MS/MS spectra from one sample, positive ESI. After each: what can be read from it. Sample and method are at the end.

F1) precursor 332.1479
++++ (above 50% of base peak):
105.034 [C7H5O+]; 149.061 [C9H9O2+]
++ (5-20%):
58.894; 106.044; 119.050 [C8H7O+]; 136.074; 150.069; 164.074; 176.936; 190.952; 192.052; 195.042; 196.020; 199.122; 203.096; 232.061 [C12H10NO4+]; 246.047; 280.065; 294.958
+ (below 5%):
105.100; 120.990; 243.056; 267.027
Best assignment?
Best ion formula, uncertain: C18H22NO5+. Estimated probability 0.77. Eluted at 3.5 min.

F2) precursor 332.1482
++++ (above 50% of base peak):
149.060 [C9H9O2+]
+++ (20-50%):
105.036
++ (5-20%):
83.051; 105.076; 108.852; 109.101 [C8H13+]; 149.938; 150.066; 152.983; 157.104; 169.002; 177.015; 184.058; 186.976; 197.990; 207.056; 243.050; 270.952; 273.185; 277.148; 278.998; 314.883; 315.235
+ (below 5%):
230.094; 260.066
Annotation?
Best ion formula, uncertain: C18H22NO5+. Estimated probability 0.81. Eluted at 4.5 min.

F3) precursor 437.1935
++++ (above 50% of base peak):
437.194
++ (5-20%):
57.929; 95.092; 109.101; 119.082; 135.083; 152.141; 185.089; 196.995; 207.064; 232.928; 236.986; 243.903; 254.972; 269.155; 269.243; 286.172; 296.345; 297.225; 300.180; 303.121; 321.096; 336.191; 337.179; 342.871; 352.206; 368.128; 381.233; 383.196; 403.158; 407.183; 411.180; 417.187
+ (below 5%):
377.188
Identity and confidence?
Ion formula C24H30NaO6+; adduct and structure open. Another ion of the same compound would help confirm this. Eluted at 5.6 min.

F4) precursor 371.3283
++++ (above 50% of base peak):
268.263 [C17H34NO+]
++ (5-20%):
86.106; 109.093; 123.122; 135.118 [C10H15+]; 139.140; 145.021; 147.115; 148.048; 153.010; 164.938; 182.113; 188.098; 194.864; 195.103; 204.069; 211.204; 230.028; 241.120; 258.130; 262.876; 269.269; 269.886; 270.275; 291.242 [C18H31N2O+]; 292.121; 299.124; 310.272; 317.211; 323.126; 331.187; 335.044; 351.084
What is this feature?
Ion formula C21H43N2O3+; adduct and structure open. This scan alone may not settle the call. Estimated probability 0.92. Eluted at 5.7 min.

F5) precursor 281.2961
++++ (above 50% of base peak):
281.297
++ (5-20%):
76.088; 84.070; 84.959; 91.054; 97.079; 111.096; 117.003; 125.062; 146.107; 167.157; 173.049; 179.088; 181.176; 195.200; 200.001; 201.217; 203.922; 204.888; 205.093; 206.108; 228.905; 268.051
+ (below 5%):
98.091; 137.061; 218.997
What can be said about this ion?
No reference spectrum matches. Formula: undetermined. Low-mass fragments fit 76.088 C2H10N3+. Eluted at 6.1 min.

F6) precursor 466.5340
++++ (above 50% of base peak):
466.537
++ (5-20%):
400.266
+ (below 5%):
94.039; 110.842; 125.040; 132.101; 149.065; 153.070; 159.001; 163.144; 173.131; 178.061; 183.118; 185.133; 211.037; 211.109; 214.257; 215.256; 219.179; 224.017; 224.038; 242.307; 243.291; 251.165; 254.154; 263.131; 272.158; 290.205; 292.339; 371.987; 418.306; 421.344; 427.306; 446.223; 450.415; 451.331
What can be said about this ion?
Best ion formula, uncertain: C32H68N+. This scan alone may not settle the call. Eluted at 9.2 min.

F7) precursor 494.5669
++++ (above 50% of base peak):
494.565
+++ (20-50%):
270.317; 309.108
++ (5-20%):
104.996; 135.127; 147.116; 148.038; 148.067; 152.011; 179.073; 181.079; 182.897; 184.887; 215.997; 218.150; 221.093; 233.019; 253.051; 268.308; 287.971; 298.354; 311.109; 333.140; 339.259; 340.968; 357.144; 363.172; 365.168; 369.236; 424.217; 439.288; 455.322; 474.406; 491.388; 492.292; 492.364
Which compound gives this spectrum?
Best ion formula, uncertain: C34H72N+. This scan alone may not settle the call. Much of the strong signal is not assigned to this ion. Eluted at 9.6 min.

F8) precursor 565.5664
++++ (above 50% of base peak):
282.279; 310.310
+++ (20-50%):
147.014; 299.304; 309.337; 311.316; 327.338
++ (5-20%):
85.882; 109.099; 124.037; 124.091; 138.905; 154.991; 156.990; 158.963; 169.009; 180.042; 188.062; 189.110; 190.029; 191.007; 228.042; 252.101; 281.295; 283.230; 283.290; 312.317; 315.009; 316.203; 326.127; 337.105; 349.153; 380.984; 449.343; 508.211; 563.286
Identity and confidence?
Best ion formula, uncertain: C36H73N2O2+. Eluted at 10.4 min.

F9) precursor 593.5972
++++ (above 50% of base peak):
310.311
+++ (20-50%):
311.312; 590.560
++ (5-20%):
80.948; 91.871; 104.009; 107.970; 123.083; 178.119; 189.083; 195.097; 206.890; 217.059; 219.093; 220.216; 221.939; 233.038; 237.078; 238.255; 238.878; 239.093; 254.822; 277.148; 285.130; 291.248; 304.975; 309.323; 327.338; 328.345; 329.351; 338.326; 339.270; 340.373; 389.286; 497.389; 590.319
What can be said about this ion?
Ion C38H77N2O2+, likely [M+H]+ of C38H76N2O2; structure open. Much of the strong signal is not assigned to this ion. Eluted at 10.5 min.

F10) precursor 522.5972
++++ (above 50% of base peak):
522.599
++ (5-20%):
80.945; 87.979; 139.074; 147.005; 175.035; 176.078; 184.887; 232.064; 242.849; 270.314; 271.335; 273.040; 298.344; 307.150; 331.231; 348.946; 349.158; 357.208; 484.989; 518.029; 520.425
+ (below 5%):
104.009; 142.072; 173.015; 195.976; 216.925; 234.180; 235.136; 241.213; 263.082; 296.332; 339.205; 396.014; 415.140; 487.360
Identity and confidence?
Best ion formula, uncertain: C36H76N+. Eluted at 10.5 min.

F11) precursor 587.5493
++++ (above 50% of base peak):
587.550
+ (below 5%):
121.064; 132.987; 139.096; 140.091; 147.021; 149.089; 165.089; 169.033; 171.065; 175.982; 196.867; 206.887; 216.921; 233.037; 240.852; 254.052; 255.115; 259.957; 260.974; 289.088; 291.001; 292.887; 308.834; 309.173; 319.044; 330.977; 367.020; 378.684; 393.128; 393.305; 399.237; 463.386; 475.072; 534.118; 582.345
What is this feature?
Best ion formula, uncertain: C36H72N2NaO2+. Another ion of the same compound would help confirm this. Eluted at 10.5 min.

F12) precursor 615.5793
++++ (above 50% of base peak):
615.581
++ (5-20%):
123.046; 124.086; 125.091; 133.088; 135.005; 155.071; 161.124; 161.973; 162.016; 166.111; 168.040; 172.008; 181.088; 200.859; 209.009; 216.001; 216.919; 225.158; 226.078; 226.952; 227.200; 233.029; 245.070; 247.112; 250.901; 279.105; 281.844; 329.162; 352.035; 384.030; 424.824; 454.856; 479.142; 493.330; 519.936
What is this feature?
Best ion formula, uncertain: C38H76N2NaO2+. Another ion of the same compound would help confirm this. Eluted at 10.6 min.

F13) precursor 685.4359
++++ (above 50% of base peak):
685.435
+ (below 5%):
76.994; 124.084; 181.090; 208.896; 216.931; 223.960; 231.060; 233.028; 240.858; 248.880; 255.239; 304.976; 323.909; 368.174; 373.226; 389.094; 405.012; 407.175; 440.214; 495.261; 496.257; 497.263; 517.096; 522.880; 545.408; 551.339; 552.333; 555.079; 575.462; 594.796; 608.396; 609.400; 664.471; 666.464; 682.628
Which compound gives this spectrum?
Ion formula C42H63NaO4P+; adduct and structure open. Another ion of the same compound would help confirm this. Eluted at 11.1 min.

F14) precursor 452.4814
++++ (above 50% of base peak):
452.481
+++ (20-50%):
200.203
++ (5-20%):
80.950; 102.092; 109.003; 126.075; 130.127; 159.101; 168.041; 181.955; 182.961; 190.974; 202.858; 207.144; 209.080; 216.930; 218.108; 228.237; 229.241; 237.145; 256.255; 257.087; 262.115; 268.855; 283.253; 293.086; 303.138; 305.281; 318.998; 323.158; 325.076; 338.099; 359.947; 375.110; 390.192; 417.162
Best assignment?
Best ion formula, uncertain: C30H62NO+. This scan alone may not settle the call. Eluted at 11.9 min.

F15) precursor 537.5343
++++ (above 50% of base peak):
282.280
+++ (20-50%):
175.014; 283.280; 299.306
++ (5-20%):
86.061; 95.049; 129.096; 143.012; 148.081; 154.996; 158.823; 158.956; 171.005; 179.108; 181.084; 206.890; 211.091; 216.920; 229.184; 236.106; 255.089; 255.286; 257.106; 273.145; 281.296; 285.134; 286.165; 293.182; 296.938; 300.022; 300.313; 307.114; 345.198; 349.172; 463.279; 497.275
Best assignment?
Best ion formula, uncertain: C34H69N2O2+. Much of the strong signal is not assigned to this ion. Eluted at 12.1 min.

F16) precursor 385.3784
++++ (above 50% of base peak):
324.328 [C21H42NO+]
++ (5-20%):
74.887; 95.088; 109.105; 111.047; 114.090; 124.092; 140.084; 147.053; 150.096; 180.972; 197.093; 209.111; 224.100; 237.084; 237.127; 240.108; 255.127; 259.140; 261.141; 267.159; 268.259; 281.166; 284.151; 293.168; 297.297; 301.138; 315.182; 323.337; 325.330; 326.070; 327.234; 329.153; 338.856; 341.195; 344.138
Which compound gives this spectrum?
Best ion formula, uncertain: C23H49N2O2+. Estimated probability 0.57. Eluted at 13.2 min.
Structure candidates for C23H48N2O2 [M+H]+, most likely first: 14% N,N-dimethyl-3-(octadecanoylamino)propan-1-amine oxide, CCCCCCCCCCCCCCCCCC(=O)NCCC[N+](C)(C)[O-]; 86% other

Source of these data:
Species named by the depositors: Porites
Instrument: maXis
Run details: method: maXis QTOF
Data set: Coral Interface Metabolomics
MassIVE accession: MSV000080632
